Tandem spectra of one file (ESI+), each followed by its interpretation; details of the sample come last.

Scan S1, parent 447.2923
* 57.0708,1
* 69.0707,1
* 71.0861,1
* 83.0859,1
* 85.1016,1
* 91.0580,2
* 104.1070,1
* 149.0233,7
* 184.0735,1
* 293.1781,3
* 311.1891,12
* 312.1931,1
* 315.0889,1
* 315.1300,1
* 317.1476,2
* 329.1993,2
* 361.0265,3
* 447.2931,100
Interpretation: Composition C21H44NaO8+; not identified further. Another ion of the same compound would help confirm this. It comes off at 27.2 min.

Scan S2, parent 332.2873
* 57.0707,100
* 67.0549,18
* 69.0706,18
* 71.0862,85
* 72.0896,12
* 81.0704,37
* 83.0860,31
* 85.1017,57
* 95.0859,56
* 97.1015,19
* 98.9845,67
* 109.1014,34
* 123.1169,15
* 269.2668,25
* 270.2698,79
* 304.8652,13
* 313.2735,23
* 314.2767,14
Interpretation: Neutral losses: H2O to 314.2767. Fragments with one fitting formula: 123.1169 C9H15+, 109.1014 C8H13+, 97.1015 C7H13+, 95.0859 C7H11+, 85.1017 C6H13+, 83.0860 C6H11+, 81.0704 C6H9+, 71.0862 C5H11+, 69.0706 C5H9+, 67.0549 C5H7+, 57.0707 C4H9+. No confident formula. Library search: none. It comes off at 27.1 min.

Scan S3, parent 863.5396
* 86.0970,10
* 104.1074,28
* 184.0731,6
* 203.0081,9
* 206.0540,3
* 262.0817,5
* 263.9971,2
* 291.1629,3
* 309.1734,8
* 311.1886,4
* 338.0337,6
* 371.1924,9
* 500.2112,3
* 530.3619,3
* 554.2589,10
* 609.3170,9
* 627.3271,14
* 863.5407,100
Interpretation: Fragments with one fitting formula: 104.1074 C5H14NO+, 86.0970 C5H12N+. No confident formula. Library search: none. It comes off at 27.1 min.

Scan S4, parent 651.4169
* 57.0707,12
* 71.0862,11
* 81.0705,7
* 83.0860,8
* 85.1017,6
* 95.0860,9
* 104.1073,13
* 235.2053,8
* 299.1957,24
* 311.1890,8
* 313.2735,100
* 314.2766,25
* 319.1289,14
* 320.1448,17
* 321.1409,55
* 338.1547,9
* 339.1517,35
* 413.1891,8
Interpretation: Fragments with one fitting formula: 104.1073 C5H14NO+, 95.0860 C7H11+, 85.1017 C6H13+, 83.0860 C6H11+, 81.0705 C6H9+, 71.0862 C5H11+, 57.0707 C4H9+. No confident formula. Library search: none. It comes off at 27.1 min.

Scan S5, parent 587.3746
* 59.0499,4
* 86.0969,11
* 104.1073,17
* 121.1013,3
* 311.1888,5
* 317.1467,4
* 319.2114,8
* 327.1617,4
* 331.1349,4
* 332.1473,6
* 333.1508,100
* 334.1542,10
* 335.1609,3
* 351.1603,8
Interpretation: Fragments with one fitting formula: 104.1073 C5H14NO+, 86.0969 C5H12N+. No confident formula. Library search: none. It comes off at 27.1 min.

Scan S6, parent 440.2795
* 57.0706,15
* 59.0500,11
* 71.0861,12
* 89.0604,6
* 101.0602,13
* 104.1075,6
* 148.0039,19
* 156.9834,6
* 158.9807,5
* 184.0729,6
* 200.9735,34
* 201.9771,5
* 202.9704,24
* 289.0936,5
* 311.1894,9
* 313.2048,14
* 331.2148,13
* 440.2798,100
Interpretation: Fragments with one fitting formula: 104.1075 C5H14NO+, 101.0602 C5H9O2+, 89.0604 C4H9O2+, 71.0861 C5H11+, 59.0500 C3H7O+, 57.0706 C4H9+. No confident formula. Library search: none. It comes off at 27.1 min.

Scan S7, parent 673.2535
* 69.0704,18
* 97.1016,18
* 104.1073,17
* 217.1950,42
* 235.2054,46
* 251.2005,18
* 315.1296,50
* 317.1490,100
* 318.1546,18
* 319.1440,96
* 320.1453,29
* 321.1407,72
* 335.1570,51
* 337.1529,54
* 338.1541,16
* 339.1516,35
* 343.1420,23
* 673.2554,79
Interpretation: Fragments with one fitting formula: 104.1073 C5H14NO+, 97.1016 C7H13+, 69.0704 C5H9+. No confident formula. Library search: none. It comes off at 27.1 min.

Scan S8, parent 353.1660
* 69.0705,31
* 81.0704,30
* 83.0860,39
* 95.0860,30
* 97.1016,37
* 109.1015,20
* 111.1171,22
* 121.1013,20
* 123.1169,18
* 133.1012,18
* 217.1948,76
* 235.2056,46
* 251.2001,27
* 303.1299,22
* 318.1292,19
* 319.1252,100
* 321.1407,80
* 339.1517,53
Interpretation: Neutral losses: CH4O to 321.1407, H2O + NH3 to 318.1292. Fragments with one fitting formula: 133.1012 C10H13+, 123.1169 C9H15+, 121.1013 C9H13+, 111.1171 C8H15+, 109.1015 C8H13+, 97.1016 C7H13+, 95.0860 C7H11+, 83.0860 C6H11+, 81.0704 C6H9+, 69.0705 C5H9+. Ranked ion formulas (unconfirmed): C22H26O2P+ (82% of fragment height); C23H26ClO+ (78% of fragment height). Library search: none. It comes off at 27.2 min.

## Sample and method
Sample origin: Bathymodiolus azoricus
Acquired on: Q Exactive
Preparation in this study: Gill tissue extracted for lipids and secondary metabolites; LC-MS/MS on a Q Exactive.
This injection: material: gill tissue
Title: Bathymodiolus comp
Accession: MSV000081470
